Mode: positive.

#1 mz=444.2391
**abundant (above 50% of base peak)** 230.1164 [C14H16NO2+] / 215.1386
**less abundant (10-50%)** 244.1281 / 140.0713 / 213.0926 [C14H13O2+] / 184.1076 / 185.1693 / 202.1192 / 181.0928 / 227.1040 [C15H15O2+] / 211.1346 [C12H19O3+] / 70.0625 / 183.1486 / 214.0861 [C13H12NO2+] / 147.0747
**low abundance (below 10%)** 272.0735 / 212.1022 / 86.0974 / 231.1197 / 130.0548 / 247.0301 / 267.0920
Result: Ion formula probably C25H34NO6+. The call may need more than this one scan. Observed at 1.0 min.

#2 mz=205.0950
**abundant (above 50% of base peak)** 146.0596 [C9H8NO+ (C2H5NO lost)] / 118.0637 [C8H8N+ (C3H5NO2 lost)] / 143.0718
**less abundant (10-50%)** 144.0791 [C10H10N+ (CH3NO2 lost)] / 142.0639 [C10H8N+ (CH5NO2 lost)] / 170.0583 [C11H8NO+ (H2O + NH3 lost)] / 117.0570 / 159.0914 [C10H11N2+ tryptophan immonium] / 188.0715 [C11H10NO2+ (NH3 lost)] / 132.0794 [C9H10N+ (C2H3NO2 lost)] / 130.0648 [C9H8N+ indolylmethyl (quinolinium)] / 115.0537 [C9H7+ (C2H6N2O2 lost)] / 147.0616
**low abundance (below 10%)** 119.0698 / 155.0598 [C10H7N2+ (CH6O2 lost)] / 91.0515 [C2H7N2O2+] / 141.0563 / 116.0587 / 145.0817 / 160.0818 / 131.0631
Result: [M+H]+ of C11H12N2O2, probably Tryptophan, NC(Cc1c[nH]c2ccccc12)C(=O)O. Observed at 1.4 min.
Ranked candidates for C11H12N2O2 [M+H]+: Tryptophan, NC(Cc1c[nH]c2ccccc12)C(=O)O 71%; not listed 29%

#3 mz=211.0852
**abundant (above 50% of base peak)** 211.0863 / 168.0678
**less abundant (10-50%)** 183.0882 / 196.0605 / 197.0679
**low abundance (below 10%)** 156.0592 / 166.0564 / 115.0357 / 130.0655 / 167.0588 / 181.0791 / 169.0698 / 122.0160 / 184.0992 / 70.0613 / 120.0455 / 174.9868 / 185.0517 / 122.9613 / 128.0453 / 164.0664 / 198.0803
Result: Ion formula probably C13H11N2O+. This scan alone may not settle the call. Observed at 1.7 min.

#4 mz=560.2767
**abundant (above 50% of base peak)** 245.1113 / 217.1156
**less abundant (10-50%)** 169.0989 [C8H13N2O2+] / 231.0977 [C9H15N2O5+] / 244.1283 [C10H18N3O4+] / 392.1738 / 229.1514 / 298.1548 [C17H20N3O2+] / 203.1003 / 330.2107 [C14H28N5O4+] / 343.1769 / 316.1259 / 183.1008 [C10H15O3+] / 120.0789 / 140.0719 [C7H10NO2+] / 141.1035 [C7H13N2O+] / 360.1880 / 264.1379 [C18H18NO+] / 255.1554 [C9H23N2O6+] / 279.1321 / 201.1196 / 265.1518
Result: [M+H]+ of C27H37N5O8; a weak lead is CC(N)C(=O)N1CCCC1C(=O)NC(Cc1ccccc1)C(=O)N1CCCC1C(=O)NC(CCC(=O)O)C(=O)O or something close to it. This scan alone may not settle the call. Observed at 2.2 min.
Ranked candidates for C27H37N5O8 [M+H]+: CC(N)C(=O)N1CCCC1C(=O)NC(Cc1ccccc1)C(=O)N1CCCC1C(=O)NC(CCC(=O)O)C(=O)O 63%; not listed 37%

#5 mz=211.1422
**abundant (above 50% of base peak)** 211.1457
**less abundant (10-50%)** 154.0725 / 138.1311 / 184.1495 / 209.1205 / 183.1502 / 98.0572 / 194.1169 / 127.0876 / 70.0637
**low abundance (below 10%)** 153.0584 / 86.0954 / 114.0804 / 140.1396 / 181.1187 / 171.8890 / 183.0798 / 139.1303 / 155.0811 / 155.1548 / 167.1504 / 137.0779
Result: [M+H]+ of C11H18N2O2; a weak lead is Cyclo(proline-leucine), CC(C)CC1NC(=O)C2CCCN2C1=O or something close to it. Observed at 2.3 min.

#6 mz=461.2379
**abundant (above 50% of base peak)** 229.1553 / 263.1365
**less abundant (10-50%)** 360.1905 / 205.1019 [C16H13+] / 264.1404 / 169.1330 / 157.1014 [C12H13+] / 197.1277 / 195.1122 / 246.1338 / 315.1319 / 70.0641 [C4H8N+] / 136.0723 / 245.1348 / 361.1977
**low abundance (below 10%)** 170.1355 / 247.1078 / 347.1358 / 104.1229 / 142.0856 / 183.1488 / 358.2125
Result: Ion formula probably C21H34N4NaO6+. This ion alone may not settle the call. Observed at 2.4 min.

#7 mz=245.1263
**abundant (above 50% of base peak)** 154.0742 / 120.0813 [C8H10N+]
**less abundant (10-50%)** 153.0632 / 98.0569 / 172.1100 [C12H14N+ (C2H3NO2 lost)] / 91.0522
**low abundance (below 10%)** 217.1324 [C13H17N2O+ (CO lost)] / 155.0847 [C12H11+ (C2H6N2O2 lost)] / 103.0505 [C3H7N2O2+] / 70.0631 / 112.0203 / 121.0838 / 173.1115 / 171.0962 / 93.0674 [C2H9N2O2+] / 141.0316 / 125.0695 [C6H9N2O+] / 218.1347 / 188.0465
Result: [M+H]+ of C14H16N2O2; probably cyclo(L-Phe-D-Pro), O=C1NC(Cc2ccccc2)C(=O)N2CCCC12 or a near isomer. Likely class: Carboxylic acids and derivatives. Observed at 2.5 min.
Ranked candidates for C14H16N2O2 [M+H]+: cyclo(L-Phe-D-Pro), O=C1NC(Cc2ccccc2)C(=O)N2CCCC12 81%; not listed 19%

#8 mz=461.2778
**abundant (above 50% of base peak)** 263.1379 / 360.1921
**less abundant (10-50%)** 264.1394 / 169.1327 / 361.1954 / 364.2193 / 197.1298 / 98.0545
**low abundance (below 10%)** 70.0640 [C4H8N+] / 233.1299 / 126.0548 [C6H8NO2+] / 195.1095 / 183.1534 / 265.1371 / 348.1855 [C16H27N3NaO4+] / 244.0824 / 318.2133 [C16H29N3NaO2+]
Result: C22H38N4NaO5+; most likely C22H38N4O5 as [M+Na]+. No structure assigned. This ion alone may not settle the call. Observed at 2.6 min.

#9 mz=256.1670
**abundant (above 50% of base peak)** 159.0675
**less abundant (10-50%)** 172.0760 [C11H10NO+ (C6H12 lost)] / 175.0620 / 186.0523 / 146.0638
**low abundance (below 10%)** 188.0701 / 158.0584 [C10H8NO+ (C7H14 lost)] / 185.0808 / 184.0788 / 168.0745 / 130.0653 [C9H8N+] / 127.0588 / 200.0756 / 219.1750 / 162.0556
Result: Ion formula probably C17H22NO+. Observed at 4.2 min.

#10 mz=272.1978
**abundant (above 50% of base peak)** 272.2007 [C18H26NO+ precursor]
**less abundant (10-50%)** 159.0677 / 172.0744 [C11H10NO+] / 270.1855
**low abundance (below 10%)** 175.0623 / 184.0757 / 185.0808 / 173.0811 / 160.0735 / 186.0764 / 158.0585 [C10H8NO+] / 147.0676 / 188.0714
Result: Tentatively 2-Nonylquinolin-4(1h)-One, CCCCCCCCCc1cc(=O)c2ccccc2[nH]1 (C18H25NO, [M+H]+). Observed at 4.5 min.
Ranked candidates for C18H25NO [M+H]+: 2-Nonylquinolin-4(1h)-One, CCCCCCCCCc1cc(=O)c2ccccc2[nH]1 63%; 3-methyl-2-octyl-1H-quinolin-4-one, CCCCCCCCc1[nH]c2ccccc2c(=O)c1C 4%; not listed 33%

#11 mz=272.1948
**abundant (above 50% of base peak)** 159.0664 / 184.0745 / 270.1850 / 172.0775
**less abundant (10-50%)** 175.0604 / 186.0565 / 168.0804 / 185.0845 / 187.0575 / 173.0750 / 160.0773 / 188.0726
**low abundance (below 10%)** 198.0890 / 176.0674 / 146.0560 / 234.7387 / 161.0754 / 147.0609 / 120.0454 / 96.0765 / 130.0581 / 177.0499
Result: Likely magnesium adduct ion: MgC13H27N3Na+. Observed at 4.6 min.

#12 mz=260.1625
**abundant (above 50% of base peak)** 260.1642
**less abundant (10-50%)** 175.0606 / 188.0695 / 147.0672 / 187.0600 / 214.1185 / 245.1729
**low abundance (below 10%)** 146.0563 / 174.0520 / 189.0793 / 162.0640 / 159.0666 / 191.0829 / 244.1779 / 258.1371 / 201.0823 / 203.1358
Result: Ion formula probably C16H22NO2+. Observed at 5.7 min.

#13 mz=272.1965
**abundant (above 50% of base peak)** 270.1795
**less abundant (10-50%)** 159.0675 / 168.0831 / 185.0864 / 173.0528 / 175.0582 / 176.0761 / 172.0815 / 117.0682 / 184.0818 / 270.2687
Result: Likely magnesium adduct ion: MgC13H27N3Na+. This scan alone may not settle the call. Observed at 6.4 min.

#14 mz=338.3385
**abundant (above 50% of base peak)** 149.1314 [C11H17+] / 83.0848 [C6H11+] / 296.3307 [C20H42N+ (C2H2O lost)] / 97.0979
**less abundant (10-50%)** 100.0742 [C5H10NO+] / 303.3053 [C22H39+ (H2O + NH3 lost)] / 109.0989 / 121.1026 [C9H13+] / 184.1680 [C11H22NO+] / 95.0829 / 107.0846 [C8H11+] / 205.1941 / 338.3376 / 86.0579 / 84.0850 / 123.1182 [C9H15+] / 135.1174 [C10H15+] / 69.0687 [C5H9+] / 191.1774 / 321.3146 [C22H41O+ (NH3 lost)] / 163.1437 / 240.2334 [C15H30NO+ (C7H14 lost)]
Result: A weak lead: FA 22:1 amide, C22H43NO, [M+H]+. Observed at 7.2 min.

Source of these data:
Species: Pseudomonas aeruginosa
Instrument: microTOF LC
Genotype: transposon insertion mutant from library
Extract: ethyl acetate/methanol
Strain: PA14
Study: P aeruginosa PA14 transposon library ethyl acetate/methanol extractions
